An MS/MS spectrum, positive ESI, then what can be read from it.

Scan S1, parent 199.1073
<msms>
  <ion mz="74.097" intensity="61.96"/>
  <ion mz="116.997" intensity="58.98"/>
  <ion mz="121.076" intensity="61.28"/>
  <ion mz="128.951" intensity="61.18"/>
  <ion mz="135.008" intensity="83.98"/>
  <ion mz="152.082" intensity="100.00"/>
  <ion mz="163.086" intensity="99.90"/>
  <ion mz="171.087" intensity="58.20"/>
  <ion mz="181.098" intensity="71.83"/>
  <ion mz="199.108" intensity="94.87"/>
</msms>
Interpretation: Ion formula probably C9H15N2O3+. RT 5.4 min.

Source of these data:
Source: Homo sapiens
Instrument: Q Exactive
Study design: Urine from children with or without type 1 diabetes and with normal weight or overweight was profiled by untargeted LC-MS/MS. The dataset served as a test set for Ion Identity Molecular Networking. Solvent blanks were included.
Sample: material: urine; method: C18 RP-UHPLC, positive mode, Q Exactive; clinical group: type 1 diabetes, overweight
Data set: IIN - Seed Urine Data
Keywords: Urine, Diabetes, Human
